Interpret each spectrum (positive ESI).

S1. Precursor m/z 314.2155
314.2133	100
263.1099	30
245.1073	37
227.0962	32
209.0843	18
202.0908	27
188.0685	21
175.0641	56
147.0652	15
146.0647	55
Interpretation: Best ion formula, uncertain: C20H28NO2+. A better scan would help confirm this. RT = 309 s

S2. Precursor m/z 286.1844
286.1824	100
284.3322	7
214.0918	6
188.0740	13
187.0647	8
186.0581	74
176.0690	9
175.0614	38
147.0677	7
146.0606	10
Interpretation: Reads as calcium adduct ion (CaC15H29NNa+). Estimated probability 0.79. RT = 309 s

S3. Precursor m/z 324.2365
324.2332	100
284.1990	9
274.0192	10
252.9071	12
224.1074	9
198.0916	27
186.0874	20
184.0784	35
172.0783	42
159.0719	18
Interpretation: Best ion formula, uncertain: C22H30NO+. A better scan would help confirm this. Some main peaks are unassigned, so the spectrum may be mixed. RT = 303 s

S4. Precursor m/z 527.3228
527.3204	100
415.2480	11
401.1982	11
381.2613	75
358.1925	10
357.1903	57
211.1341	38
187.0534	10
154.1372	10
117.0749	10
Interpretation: Tentatively Rha-C10-C10, CCCCCCCC(CC(=O)O)OC(=O)CC(CCCCCCC)OC1OC(C)C(O)C(O)C1O or a related isomer (C26H48O9, [M+Na]+). A better scan would help confirm this. Estimated probability 0.65. RT = 305 s.
Fragment ions: 211.1341 = C12H19O3+; 381.2613 = C20H38NaO5+; 527.3204 = C26H48NaO9+ (precursor)
Structure candidates for C26H48O9 [M+Na]+, most likely first: 0.65 Rha-C10-C10, CCCCCCCC(CC(=O)O)OC(=O)CC(CCCCCCC)OC1OC(C)C(O)C(O)C1O; 0.03 CCCCCCCCC(OC(=O)CC(CCCCCCC)OC1OC(C)C(O)C(O)C1O)C(=O)O; 0.32 other

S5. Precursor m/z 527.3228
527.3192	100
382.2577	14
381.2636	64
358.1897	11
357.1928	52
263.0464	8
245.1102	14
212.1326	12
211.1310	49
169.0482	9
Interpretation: Tentatively Rha-C10-C10, CCCCCCCC(CC(=O)O)OC(=O)CC(CCCCCCC)OC1OC(C)C(O)C(O)C1O or a related isomer (C26H48O9, [M+Na]+). Likely class: Fatty Acyls. A better scan would help confirm this. Estimated probability 0.69. RT = 309 s.
Fragment ions: 357.1928 = C18H29O7+; 527.3192 = C26H48NaO9+ (precursor)
Structure candidates for C26H48O9 [M+Na]+, most likely first: 0.69 Rha-C10-C10, CCCCCCCC(CC(=O)O)OC(=O)CC(CCCCCCC)OC1OC(C)C(O)C(O)C1O; 0.03 CCCCCCCCC(OC(=O)CC(CCCCCCC)OC1OC(C)C(O)C(O)C1O)C(=O)O; 0.28 other

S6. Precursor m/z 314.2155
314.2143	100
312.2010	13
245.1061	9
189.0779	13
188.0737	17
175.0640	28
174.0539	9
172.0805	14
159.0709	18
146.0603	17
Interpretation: Composition C20H28NO2+; not identified further. A better scan would help confirm this. RT = 305 s

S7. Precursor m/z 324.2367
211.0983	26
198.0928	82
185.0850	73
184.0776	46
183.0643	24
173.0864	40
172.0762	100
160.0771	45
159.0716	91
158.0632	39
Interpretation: Best ion formula, uncertain: C22H30NO+. Estimated probability 0.75. RT = 305 s.
Fragment ions: 172.0762 = C11H10NO+; 184.0776 = C12H10NO+; 198.0928 = C13H12NO+

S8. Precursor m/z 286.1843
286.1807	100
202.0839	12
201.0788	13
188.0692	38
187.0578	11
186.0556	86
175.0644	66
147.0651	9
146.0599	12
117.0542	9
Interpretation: Reads as calcium adduct ion (CaC15H29NNa+). Estimated probability 0.79. RT = 307 s

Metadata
Organism: Pseudomonas aeruginosa
Acquired on: microTOF LC
Study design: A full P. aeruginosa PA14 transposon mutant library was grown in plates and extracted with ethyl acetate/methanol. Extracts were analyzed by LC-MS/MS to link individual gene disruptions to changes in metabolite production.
Sample metadata: extract: ethyl acetate/methanol; strain: PA14; genotype: transposon insertion mutant from library
Title: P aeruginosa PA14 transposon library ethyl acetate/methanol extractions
